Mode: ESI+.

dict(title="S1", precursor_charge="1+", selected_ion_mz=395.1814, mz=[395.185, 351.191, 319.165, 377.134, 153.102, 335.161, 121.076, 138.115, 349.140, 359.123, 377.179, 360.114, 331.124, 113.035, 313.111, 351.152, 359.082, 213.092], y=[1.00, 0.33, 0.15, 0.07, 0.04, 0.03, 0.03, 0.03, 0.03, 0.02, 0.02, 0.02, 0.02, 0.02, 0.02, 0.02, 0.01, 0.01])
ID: Ranked ion formulas (unconfirmed): C19H27N2O7+, score 0.28. Precursor loses CO2 to 351.191. Small ions: 153.102 C8H13N2O+, 121.076 C7H9N2+, 113.035 C4H5N2O2+. Retention 2.2 min.

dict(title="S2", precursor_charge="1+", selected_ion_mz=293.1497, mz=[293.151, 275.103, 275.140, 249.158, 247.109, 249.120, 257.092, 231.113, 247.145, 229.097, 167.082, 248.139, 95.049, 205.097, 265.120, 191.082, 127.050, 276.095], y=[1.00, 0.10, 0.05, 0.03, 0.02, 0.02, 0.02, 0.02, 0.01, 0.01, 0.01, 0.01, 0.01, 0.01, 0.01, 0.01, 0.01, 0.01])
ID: Peaks explained: 275.140 C15H19N2O3+, 247.145 C14H19N2O2+, 247.109 C13H15N2O3+, 231.113 C13H15N2O2+, 229.097 C13H13N2O2+, 167.082 C8H11N2O2+. Best ion formula, uncertain: C15H21N2O4+. Retention 2.2 min.

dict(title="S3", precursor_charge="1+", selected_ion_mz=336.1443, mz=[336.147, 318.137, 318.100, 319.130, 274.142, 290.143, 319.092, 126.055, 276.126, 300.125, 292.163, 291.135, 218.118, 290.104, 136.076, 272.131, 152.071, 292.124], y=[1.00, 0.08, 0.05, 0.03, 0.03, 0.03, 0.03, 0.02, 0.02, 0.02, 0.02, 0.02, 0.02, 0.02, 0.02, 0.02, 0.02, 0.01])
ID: Small ions: 152.071 C8H10NO2+, 136.076 C8H10NO+, 126.055 C6H8NO2+. Possible markers: 136.076 (tyrosine immonium). Retention 2.2 min.

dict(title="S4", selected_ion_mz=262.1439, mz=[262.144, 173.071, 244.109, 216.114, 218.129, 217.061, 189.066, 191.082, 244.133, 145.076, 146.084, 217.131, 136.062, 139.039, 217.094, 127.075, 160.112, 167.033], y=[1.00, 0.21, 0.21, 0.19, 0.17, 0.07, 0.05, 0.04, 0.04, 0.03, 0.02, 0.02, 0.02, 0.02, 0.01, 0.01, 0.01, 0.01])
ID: Main product ions: 244.133 C15H18NO2+, 139.039 C7H7O3+, 127.075 C7H11O2+. Best ion formula, uncertain: C15H20NO3+. Estimated probability 0.76. Retention 2.2 min.

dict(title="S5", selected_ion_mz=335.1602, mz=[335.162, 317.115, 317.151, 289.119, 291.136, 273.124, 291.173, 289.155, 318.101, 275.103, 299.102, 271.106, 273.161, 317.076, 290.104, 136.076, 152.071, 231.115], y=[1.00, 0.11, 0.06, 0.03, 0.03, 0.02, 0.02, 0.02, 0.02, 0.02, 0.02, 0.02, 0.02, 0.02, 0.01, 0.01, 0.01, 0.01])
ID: Precursor loses CH2O2 to 289.155, C2H6O to 289.119. Small ions: 152.071 C8H10NO2+, 136.076 C8H10NO+. Retention 2.2 min.

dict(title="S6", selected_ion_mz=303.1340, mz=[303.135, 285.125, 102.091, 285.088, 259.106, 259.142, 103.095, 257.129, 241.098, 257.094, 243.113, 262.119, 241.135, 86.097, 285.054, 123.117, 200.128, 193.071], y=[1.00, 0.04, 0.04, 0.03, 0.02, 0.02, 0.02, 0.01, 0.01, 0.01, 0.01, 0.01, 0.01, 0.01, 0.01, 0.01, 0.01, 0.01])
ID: Assigned ions: 257.129 C15H17N2O2+, 241.098 C14H13N2O2+, 102.091 C5H12NO+. Likely formula C16H18N2O4 ([M+H]+, ion C16H19N2O4+). Retention 2.4 min.

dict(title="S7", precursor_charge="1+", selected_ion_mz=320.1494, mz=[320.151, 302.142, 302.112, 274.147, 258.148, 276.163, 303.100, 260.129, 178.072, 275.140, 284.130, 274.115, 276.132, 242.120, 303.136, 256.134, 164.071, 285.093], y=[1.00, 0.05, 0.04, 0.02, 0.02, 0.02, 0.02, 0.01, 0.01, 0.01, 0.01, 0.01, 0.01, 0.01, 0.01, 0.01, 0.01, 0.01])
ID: Precursor loses CH2O2 + H2O to 256.134. Retention 2.4 min.

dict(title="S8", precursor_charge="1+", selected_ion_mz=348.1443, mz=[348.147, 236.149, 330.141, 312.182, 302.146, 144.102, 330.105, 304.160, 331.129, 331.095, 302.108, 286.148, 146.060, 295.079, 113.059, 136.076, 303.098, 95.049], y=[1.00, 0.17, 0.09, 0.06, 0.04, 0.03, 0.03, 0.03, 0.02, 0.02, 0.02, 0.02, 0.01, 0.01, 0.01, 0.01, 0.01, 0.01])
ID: Small ions: 144.102 C7H14NO2+, 136.076 C8H10NO+, 95.049 C6H7O+. Retention 2.4 min.

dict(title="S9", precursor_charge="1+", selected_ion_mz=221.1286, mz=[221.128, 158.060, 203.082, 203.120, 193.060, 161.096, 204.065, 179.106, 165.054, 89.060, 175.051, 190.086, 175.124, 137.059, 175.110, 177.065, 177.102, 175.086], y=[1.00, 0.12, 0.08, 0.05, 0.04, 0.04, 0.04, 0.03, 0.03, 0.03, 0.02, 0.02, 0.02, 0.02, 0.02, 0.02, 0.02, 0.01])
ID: Best ion formula, uncertain: C12H17N2O2+. Estimated probability 0.86. Retention 2.4 min.

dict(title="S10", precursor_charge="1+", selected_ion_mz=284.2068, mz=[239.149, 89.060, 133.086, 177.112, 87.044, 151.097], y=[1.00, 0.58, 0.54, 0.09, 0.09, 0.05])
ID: Fragments: 239.149 C10H23O6+, 133.086 C6H13O3+, 89.060 C4H9O2+. Tentatively 3,6,9,12,15-Pentaoxaheptadecan-1-ol, CCOCCOCCOCCOCCOCCO (C12H26O6, [M+NH4]+). Estimated probability 0.55. Retention 2.5 min.
Candidates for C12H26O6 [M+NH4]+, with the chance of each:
  55% 3,6,9,12,15-Pentaoxaheptadecan-1-ol, CCOCCOCCOCCOCCOCCO
  45% other

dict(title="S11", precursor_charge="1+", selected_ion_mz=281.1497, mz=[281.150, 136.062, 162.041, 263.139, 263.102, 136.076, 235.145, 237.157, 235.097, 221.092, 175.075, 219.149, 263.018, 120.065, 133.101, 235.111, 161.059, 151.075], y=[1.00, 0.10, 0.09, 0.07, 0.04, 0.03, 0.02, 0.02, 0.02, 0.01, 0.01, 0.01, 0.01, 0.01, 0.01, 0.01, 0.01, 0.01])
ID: Best ion formula, uncertain: C14H21N2O4+. This scan alone may not settle the call. Retention 2.5 min.

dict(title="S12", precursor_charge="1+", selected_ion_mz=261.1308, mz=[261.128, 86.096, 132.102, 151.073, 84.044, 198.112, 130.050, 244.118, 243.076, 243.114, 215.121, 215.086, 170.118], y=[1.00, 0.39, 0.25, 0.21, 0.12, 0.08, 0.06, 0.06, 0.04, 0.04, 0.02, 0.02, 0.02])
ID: Small ions: 132.102 C6H14NO2+, 86.096 C5H12N+, 84.044 C4H6NO+. Possible markers: 86.096 (leucine or isoleucine immonium), 84.044 (glutamate or glutamine fragment). Retention 2.5 min.

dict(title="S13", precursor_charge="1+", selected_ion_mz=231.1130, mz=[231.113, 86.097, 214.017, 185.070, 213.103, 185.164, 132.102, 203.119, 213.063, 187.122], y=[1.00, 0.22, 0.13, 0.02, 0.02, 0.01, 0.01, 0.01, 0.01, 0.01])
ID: Fragments: 213.103 C13H13N2O+, 187.122 C12H15N2+, 185.070 C11H9N2O+. Best ion formula, uncertain: C13H15N2O2+. Retention 2.5 min.

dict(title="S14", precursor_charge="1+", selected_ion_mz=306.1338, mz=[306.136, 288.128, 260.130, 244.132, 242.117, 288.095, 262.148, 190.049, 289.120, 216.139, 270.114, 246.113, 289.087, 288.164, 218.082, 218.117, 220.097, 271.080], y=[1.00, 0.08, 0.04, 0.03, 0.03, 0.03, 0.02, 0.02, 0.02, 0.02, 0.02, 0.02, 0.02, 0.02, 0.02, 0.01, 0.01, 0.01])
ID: Precursor loses C2H4O2 to 246.113, CH2O2 + H2O to 242.117. Retention 2.6 min.

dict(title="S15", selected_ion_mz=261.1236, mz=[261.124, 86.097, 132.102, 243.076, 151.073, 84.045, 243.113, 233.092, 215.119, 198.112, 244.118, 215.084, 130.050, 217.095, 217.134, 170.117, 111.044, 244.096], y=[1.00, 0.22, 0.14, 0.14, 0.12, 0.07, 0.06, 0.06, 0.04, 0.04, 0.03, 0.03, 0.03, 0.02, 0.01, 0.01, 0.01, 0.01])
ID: The ion is C14H17N2O3+. This scan alone may not settle the call. Retention 2.6 min.

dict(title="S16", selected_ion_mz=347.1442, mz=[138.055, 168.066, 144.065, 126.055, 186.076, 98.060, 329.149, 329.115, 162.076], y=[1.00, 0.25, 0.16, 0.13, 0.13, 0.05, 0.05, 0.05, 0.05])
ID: Tentatively (NAM)-A, CC(=O)NC1C(O)OC(CO)C(O)C1OC(C)C(=O)NC(C)C(=O)O (C14H24N2O9, [M+H-H2O]+). Estimated probability 0.51. Retention 2.6 min.
Candidates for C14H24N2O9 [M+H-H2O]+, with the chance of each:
  51% (NAM)-A, CC(=O)NC1C(O)OC(CO)C(O)C1OC(C)C(=O)NC(C)C(=O)O
  49% other

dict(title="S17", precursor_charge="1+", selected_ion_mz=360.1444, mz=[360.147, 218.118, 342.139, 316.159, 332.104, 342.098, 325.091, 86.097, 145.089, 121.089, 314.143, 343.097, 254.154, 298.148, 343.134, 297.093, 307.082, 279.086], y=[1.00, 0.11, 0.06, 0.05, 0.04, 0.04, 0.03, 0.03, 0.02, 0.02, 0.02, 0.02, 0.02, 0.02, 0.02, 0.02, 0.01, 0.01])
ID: Small ions: 86.097 C5H12N+. Possible markers: 86.097 (leucine or isoleucine immonium). Retention 2.6 min.

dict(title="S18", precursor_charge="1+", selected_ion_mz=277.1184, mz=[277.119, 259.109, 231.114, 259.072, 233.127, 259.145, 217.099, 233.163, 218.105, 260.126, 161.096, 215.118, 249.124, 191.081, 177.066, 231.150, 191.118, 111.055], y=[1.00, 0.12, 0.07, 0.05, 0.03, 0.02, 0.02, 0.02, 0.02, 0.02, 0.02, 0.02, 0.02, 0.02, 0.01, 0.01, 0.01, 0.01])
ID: Likely formula C14H16N2O4 ([M+H]+, ion C14H17N2O4+). This scan alone may not settle the call. Estimated probability 0.74. Retention 2.6 min.

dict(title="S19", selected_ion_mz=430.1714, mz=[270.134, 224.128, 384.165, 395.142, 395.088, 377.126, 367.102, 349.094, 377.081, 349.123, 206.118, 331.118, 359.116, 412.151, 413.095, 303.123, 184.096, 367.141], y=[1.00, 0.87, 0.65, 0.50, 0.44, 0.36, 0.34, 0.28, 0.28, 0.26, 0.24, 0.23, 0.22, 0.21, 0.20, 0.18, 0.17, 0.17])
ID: The ion is C19H28NO10+. This scan alone may not settle the call. Estimated probability 0.97. Retention 2.6 min.

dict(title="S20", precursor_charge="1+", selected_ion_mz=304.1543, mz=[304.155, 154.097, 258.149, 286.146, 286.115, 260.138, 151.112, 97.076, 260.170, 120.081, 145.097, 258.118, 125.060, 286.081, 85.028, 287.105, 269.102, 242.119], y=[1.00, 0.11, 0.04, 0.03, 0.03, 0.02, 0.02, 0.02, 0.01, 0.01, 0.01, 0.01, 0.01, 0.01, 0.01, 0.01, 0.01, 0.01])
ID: Precursor loses CH2O2 to 258.149. Small ions: 154.097 C7H12N3O+, 151.112 C10H15O+, 97.076 C5H9N2+. Retention 2.7 min.

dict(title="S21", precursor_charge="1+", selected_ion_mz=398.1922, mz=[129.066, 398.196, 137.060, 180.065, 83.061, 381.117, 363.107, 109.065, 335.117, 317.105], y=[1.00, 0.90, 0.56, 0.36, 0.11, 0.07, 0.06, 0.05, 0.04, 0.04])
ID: Ranked ion formulas (unconfirmed): C18H28N3O7+, score 0.83. Top candidate: [M+H]+ of C18H27N3O7. If C18H28N3O7+: main product ions: 180.065 C9H10NO3+, 137.060 C8H9O2+, 129.066 C5H9N2O2+, 83.061 C4H7N2+. Retention 2.7 min.

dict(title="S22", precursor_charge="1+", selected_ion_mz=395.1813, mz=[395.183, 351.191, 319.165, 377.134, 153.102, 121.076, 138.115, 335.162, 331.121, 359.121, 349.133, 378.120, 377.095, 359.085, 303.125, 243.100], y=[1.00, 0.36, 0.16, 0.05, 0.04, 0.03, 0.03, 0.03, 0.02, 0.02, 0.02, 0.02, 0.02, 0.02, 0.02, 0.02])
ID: Ranked ion formulas (unconfirmed): C19H27N2O7+, score 0.61. Top candidate: [M+H]+ of C19H26N2O7. If C19H27N2O7+: fragment formulas: 351.191 C18H27N2O5+, 319.165 C17H23N2O4+, 153.102 C8H13N2O+, 121.076 C7H9N2+. Precursor loses CO2 to 351.191. Retention 2.7 min.

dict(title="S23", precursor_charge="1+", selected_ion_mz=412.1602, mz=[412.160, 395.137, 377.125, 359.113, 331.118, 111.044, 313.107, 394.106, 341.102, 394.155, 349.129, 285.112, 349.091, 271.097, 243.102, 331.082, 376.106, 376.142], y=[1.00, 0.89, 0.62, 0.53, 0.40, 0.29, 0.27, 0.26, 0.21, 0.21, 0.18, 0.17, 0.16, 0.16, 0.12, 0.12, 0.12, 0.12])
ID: Assigned ions: 359.113 C19H19O7+, 349.129 C18H21O7+, 341.102 C19H17O6+, 331.118 C18H19O6+, 313.107 C18H17O5+, 111.044 C6H7O2+. Likely formula C19H22O9 ([M+NH4]+, ion C19H26NO9+). Estimated probability 0.91. Retention 2.7 min.

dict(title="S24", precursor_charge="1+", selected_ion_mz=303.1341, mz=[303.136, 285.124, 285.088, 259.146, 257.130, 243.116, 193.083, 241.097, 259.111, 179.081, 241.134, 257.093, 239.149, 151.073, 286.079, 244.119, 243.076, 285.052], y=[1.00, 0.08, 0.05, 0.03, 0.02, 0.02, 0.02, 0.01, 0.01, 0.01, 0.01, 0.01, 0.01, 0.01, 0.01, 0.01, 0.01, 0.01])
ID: Precursor loses H2O to 285.124, C2H6O to 257.093. Retention 2.7 min.

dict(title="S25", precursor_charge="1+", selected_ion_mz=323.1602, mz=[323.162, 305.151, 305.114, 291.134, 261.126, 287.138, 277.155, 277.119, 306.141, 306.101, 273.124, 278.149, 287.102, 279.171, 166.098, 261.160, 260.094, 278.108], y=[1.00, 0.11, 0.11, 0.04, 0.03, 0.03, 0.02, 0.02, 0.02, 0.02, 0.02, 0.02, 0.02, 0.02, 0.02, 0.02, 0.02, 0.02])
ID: Best ion formula, uncertain: C16H23N2O5+. This scan alone may not settle the call. Estimated probability 0.80. Retention 2.7 min.

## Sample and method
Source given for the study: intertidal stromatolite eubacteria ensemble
Acquired on: Q Exactive
Preparation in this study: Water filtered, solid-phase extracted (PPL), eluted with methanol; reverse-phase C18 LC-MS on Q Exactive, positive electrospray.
Run details: setting: stromatolite barrage pool; site: S4; material: pool water (dissolved organic matter); method: C18 reverse phase, positive ESI, Q Exactive
Study: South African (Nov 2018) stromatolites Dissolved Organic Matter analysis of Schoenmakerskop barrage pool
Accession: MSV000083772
